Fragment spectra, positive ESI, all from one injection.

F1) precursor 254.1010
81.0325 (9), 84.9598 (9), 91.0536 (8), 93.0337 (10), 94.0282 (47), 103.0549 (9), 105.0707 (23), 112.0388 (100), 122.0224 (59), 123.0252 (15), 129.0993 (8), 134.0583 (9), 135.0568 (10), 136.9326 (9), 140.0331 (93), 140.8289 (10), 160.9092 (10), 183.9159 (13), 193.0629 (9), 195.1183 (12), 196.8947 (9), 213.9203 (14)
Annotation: Ion C12H16NO5+, likely [M+H]+ of C12H15NO5; structure open. A better scan would help confirm this. (p = 0.75). RT = 2.0 min

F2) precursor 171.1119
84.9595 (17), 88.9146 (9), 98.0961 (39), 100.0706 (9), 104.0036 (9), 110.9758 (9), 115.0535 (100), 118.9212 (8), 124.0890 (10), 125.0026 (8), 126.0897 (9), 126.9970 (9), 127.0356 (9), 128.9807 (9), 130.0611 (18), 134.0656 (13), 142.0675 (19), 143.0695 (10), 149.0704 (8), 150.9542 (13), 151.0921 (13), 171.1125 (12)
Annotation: Ion formula C8H15N2O2+; adduct and structure open. A better scan would help confirm this. Some main peaks are unassigned, so the spectrum may be mixed. RT = 2.0 min

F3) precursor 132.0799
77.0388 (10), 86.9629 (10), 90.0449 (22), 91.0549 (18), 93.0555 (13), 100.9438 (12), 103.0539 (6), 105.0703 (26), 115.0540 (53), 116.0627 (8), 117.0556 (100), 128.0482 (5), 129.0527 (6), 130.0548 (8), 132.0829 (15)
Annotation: Neutral losses: NH3 to 115.0540. Ion formula C9H10N+; adduct and structure open. A better scan would help confirm this. RT = 2.1 min

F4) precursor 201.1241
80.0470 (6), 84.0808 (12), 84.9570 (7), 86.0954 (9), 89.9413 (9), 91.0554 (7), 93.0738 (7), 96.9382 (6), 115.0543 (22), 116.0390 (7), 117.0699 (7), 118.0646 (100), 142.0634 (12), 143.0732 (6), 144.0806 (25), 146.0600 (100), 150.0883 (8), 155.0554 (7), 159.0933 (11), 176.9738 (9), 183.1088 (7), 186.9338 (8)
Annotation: Ion formula probably C9H17N2O3+. A better scan would help confirm this. RT = 2.1 min

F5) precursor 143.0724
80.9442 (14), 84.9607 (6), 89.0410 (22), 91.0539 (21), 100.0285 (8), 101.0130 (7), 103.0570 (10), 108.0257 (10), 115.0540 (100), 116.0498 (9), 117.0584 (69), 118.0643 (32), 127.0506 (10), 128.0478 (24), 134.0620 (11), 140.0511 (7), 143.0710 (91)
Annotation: Neutral losses: 3 H2O to 89.0410. Small ions: 116.0498 C8H6N+, 115.0540 C9H7+. RT = 2.1 min

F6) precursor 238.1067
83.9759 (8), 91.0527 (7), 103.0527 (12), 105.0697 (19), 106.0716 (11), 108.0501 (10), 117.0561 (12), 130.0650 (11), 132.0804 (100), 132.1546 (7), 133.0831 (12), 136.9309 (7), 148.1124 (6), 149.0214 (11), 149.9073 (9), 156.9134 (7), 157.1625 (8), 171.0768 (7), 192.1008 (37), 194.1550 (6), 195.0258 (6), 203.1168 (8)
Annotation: Neutral losses: CH2O2 to 192.1008. Main product ions: 192.1008 C11H14NO2+, 132.0804 C9H10N+, 130.0650 C9H8N+, 105.0697 C8H9+. Ion formula probably C12H16NO4+. Class: Carboxylic acids and derivatives. (p = 0.85). RT = 2.1 min

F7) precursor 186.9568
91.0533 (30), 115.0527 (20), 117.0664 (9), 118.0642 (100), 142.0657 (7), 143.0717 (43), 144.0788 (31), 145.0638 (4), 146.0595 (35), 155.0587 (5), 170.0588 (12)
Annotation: No annotation. RT = 2.1 min

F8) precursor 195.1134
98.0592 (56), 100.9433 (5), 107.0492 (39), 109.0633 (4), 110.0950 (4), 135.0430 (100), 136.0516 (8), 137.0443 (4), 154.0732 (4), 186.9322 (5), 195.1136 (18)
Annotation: Ion formula probably C10H15N2O2+. A better scan would help confirm this. (p = 0.88). RT = 2.2 min

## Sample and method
Source: Cutibacterium acnes
Mass spectrometer: maXis
Material: bacterial culture
Time: 72 h anaerobic incubation
Method: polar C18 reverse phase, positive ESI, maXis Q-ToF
Extract: methanol
Strain: Propionibacterium acnes HL110PA1
Medium: fecal culture medium with bile salts
Study: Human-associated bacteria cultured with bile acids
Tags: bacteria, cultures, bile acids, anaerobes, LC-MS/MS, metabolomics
